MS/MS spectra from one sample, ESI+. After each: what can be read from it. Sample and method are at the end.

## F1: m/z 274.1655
70.066: 0.154 C4H8N+
72.082: 0.104 C4H10N+
84.081: 0.240 C5H10N+
86.097: 0.116 C5H12N+
87.045: 0.099 C4H7O2+
110.072: 0.095
112.076: 0.118 C6H10NO+
114.055: 0.529 C5H8NO2+
116.071: 0.319 C5H10NO2+
129.103: 0.093
130.087: 0.082 C6H12NO2+
142.050: 0.770 C6H8NO3+
160.061: 1.000 C6H10NO4+
203.065: 0.212
228.124: 0.081 C11H18NO4+
231.060: 0.077
247.055: 0.240
274.164: 0.108 C13H24NO5+ precursor
What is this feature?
Ion C13H24NO5+, likely [M+H]+ of C13H23NO5; structure open. Retention 588 s.

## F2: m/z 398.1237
70.066: 0.063 C4H8N+
72.082: 0.111 C4H10N+
116.071: 0.066 C5H10NO2+
283.061: 1.000 C16H11O5+
344.259: 0.071
361.286: 0.103
362.291: 0.065
379.297: 0.110
380.300: 0.073
Best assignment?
Best ion formula, uncertain: C21H20NO7+. Retention 623 s.

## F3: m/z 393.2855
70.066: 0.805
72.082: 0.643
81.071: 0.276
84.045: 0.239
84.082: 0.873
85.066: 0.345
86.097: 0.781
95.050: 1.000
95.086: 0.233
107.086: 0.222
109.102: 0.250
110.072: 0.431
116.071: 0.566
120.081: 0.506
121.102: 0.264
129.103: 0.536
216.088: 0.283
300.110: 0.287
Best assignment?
By mass alone: 121.102 C9H13+, 120.081 C8H10N+, 116.071 C5H10NO2+, 109.102 C8H13+, 107.086 C8H11+, 95.086 C7H11+, 95.050 C6H7O+, 86.097 C5H12N+, 85.066 C5H9O+, 84.082 C5H10N+, 84.045 C4H6NO+, 81.071 C6H9+, 72.082 C4H10N+, 70.066 C4H8N+. Retention 587 s.

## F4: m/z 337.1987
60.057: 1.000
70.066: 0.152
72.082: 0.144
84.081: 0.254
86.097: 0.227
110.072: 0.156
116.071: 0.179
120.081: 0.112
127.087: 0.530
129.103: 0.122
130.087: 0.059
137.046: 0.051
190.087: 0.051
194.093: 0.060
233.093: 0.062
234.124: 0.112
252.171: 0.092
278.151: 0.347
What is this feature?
By mass alone: 120.081 C8H10N+, 116.071 C5H10NO2+, 110.072 C5H8N3+, 86.097 C5H12N+, 84.081 C5H10N+, 72.082 C4H10N+, 70.066 C4H8N+. Candidate ion formulas, none certain: C15H25N6O3+ 0.17; C15H33N2O2S2+ 0.10. Retention 600 s.

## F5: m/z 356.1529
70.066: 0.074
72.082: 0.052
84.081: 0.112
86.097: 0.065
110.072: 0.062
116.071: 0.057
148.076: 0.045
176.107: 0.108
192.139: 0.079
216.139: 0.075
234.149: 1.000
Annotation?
By mass alone: 116.071 C5H10NO2+, 110.072 C5H8N3+, 86.097 C5H12N+, 84.081 C5H10N+, 72.082 C4H10N+, 70.066 C4H8N+. Candidate ion formulas, none certain: C17H26NO5S+ 0.45. Retention 596 s.

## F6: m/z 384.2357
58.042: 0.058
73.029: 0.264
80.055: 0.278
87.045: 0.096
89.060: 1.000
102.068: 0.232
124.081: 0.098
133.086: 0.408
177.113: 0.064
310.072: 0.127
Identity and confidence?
By mass alone: 89.060 C4H9O2+, 87.045 C4H7O2+, 73.029 C3H5O2+. Retention 622 s.

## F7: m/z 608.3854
70.066: 0.091
72.082: 0.055
84.082: 0.087
86.097: 0.100
87.045: 0.118 C4H7O2+
89.060: 1.000 C4H9O2+ (*CCOCCO)
110.072: 0.048
116.071: 0.060
120.081: 0.043
129.103: 0.047
133.086: 0.470 C6H13O3+ (*CCOCCOCCO)
177.113: 0.063 C8H17O4+ (*CCOCCOCCOCCO)
What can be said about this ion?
[M+NH4]+ of C26H54O14, probably HO-PEG13-OH, OCCOCCOCCOCCOCCOCCOCCOCCOCCOCCOCCOCCOCCO. Retention 604 s.
Ranked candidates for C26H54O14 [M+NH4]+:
- HO-PEG13-OH, OCCOCCOCCOCCOCCOCCOCCOCCOCCOCCOCCOCCOCCO: 0.83
- none of these: 0.17

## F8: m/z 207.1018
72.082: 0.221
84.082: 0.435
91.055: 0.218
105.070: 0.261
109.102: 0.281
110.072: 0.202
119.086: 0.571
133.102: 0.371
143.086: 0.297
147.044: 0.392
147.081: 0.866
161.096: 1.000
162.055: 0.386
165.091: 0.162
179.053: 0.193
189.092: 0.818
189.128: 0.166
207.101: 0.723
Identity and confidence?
Losses from the precursor: H2O to 189.092, CH2O2 to 161.096, C2H4O2 to 147.081, C2H2O3 to 133.102. By mass alone: 143.086 C11H11+, 133.102 C10H13+, 119.086 C9H11+, 109.102 C8H13+, 105.070 C8H9+, 91.055 C7H7+, 84.082 C5H10N+, 72.082 C4H10N+. Retention 597 s.

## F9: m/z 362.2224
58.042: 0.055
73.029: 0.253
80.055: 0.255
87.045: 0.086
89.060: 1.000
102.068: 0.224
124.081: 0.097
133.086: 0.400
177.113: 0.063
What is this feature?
By mass alone: 89.060 C4H9O2+, 87.045 C4H7O2+, 73.029 C3H5O2+. Retention 618 s.

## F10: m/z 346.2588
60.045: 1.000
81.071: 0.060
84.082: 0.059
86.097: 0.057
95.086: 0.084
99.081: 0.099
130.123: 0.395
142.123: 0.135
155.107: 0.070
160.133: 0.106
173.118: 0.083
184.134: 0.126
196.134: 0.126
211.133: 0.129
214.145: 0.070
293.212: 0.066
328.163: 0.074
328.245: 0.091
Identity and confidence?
Candidate ion formulas, none certain: C18H36NO5+ 0.89. If right, neutral C18H35NO5, [M+H]+. Under C18H36NO5+: main product ions: 293.212 C18H29O3+, 214.145 C11H20NO3+, 184.134 C10H18NO2+, 173.118 C9H17O3+, 160.133 C8H18NO2+, 155.107 C9H15O2+, 142.123 C8H16NO+, 130.123 C7H16NO+, 99.081 C6H11O+, 95.086 C7H11+, 86.097 C5H12N+, 84.082 C5H10N+, 81.071 C6H9+, 60.045 C2H6NO+. Retention 632 s.

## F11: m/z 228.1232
73.029: 0.161 C3H5O2+
95.050: 0.288 C6H7O+
99.045: 0.185 C5H7O2+
109.102: 0.183 C8H13+
114.055: 0.490 C5H8NO2+
115.076: 0.168 C6H11O2+
133.102: 0.485 C10H13+
153.091: 0.234 C9H13O2+
155.071: 0.322 C8H11O3+
156.074: 0.242
168.066: 0.198 C8H10NO3+
173.133: 0.204
181.050: 0.197
182.054: 0.212
182.118: 0.293 C10H16NO2+
191.143: 0.181
210.076: 1.000
210.112: 0.267
Which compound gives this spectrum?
Best ion formula, uncertain: C11H18NO4+. Retention 594 s.

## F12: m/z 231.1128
76.040: 0.053 C2H6NO2+
81.071: 0.154 C6H9+
99.081: 1.000 C6H11O+
100.084: 0.326
109.102: 0.163
110.105: 0.073
156.066: 0.060
166.123: 0.040
212.129: 0.083
213.102: 0.077 C13H13N2O+
213.132: 0.079
231.113: 0.063 C13H15N2O2+ precursor
What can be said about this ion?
Best ion formula, uncertain: C13H15N2O2+. Retention 639 s.

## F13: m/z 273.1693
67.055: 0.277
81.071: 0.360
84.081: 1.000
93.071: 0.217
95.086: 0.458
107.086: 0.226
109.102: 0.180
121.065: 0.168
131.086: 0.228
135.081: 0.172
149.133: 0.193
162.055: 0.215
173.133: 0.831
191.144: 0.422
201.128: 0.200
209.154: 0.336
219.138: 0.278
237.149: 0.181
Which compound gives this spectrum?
Losses from the precursor: 2 H2O to 237.149, 3 H2O to 219.138, CH2O2 + H2O to 209.154. By mass alone: 173.133 C13H17+, 149.133 C11H17+, 131.086 C10H11+, 109.102 C8H13+, 107.086 C8H11+, 95.086 C7H11+, 93.071 C7H9+, 84.081 C5H10N+, 81.071 C6H9+, 67.055 C5H7+. Retention 642 s.

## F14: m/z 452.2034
57.034: 0.246 C3H5O+
75.045: 0.381 C3H7O2+
93.055: 1.000 C3H9O3+
95.061: 0.090
106.066: 0.139 C7H8N+
110.072: 0.684 C5H8N3+
112.087: 0.141 C5H10N3+
124.040: 0.350 C6H6NO2+
132.045: 0.235 C8H6NO+
142.027: 0.147 C6H6O4+•
150.055: 0.082 C8H8NO2+
156.077: 0.863 C6H10N3O2+
269.093: 0.089
343.130: 0.080 C18H19N2O5+
406.308: 0.988
408.323: 0.158
417.167: 0.084 C21H25N2O7+
434.299: 0.091
Annotation?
Ion C21H30N3O8+, likely [M+NH4]+ of C21H26N2O8; structure open. This scan alone may not settle the call. Retention 653 s.
Ranked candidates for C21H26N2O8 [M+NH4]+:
- O=C(Nc1ccc(Cc2ccc(NC(=O)OCC(O)CO)cc2)cc1)OCC(O)CO (in silico): 0.17
- O=C(Nc1ccc(Cc2ccc(NC(=O)OC(CO)CO)cc2)cc1)OC(CO)CO: 0.05
- none of these: 0.78

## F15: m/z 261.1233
95.086: 0.074 C7H11+
101.060: 0.099 C5H9O2+
114.055: 0.079 C5H8NO2+
120.081: 0.739 C8H10N+
123.081: 0.080 C8H11O+
178.131: 0.164
179.107: 0.125 C11H15O2+
187.124: 0.408 C12H15N2+
196.142: 0.140
200.201: 0.079
206.127: 0.102
207.102: 0.071 C12H15O3+
215.119: 1.000 C13H15N2O+
223.133: 0.078
224.137: 0.363
225.140: 0.267
243.114: 0.471 C14H15N2O2+
261.125: 0.312 C14H17N2O3+ precursor
Which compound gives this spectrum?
Ion C14H17N2O3+, likely [M+H]+ of C14H16N2O3; structure open. Retention 632 s.

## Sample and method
Organism: Mus musculus
Mass spectrometer: Q-Exactive
Study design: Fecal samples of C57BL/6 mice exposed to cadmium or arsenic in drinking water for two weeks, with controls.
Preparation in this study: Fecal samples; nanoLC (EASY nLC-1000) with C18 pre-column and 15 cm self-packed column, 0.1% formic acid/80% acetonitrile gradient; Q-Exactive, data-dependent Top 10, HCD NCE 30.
This injection: material: feces; medium: drinking water; strain: C57BL/6; method: nanoLC Q-Exactive positive DDA; time: 2 weeks exposure
Title: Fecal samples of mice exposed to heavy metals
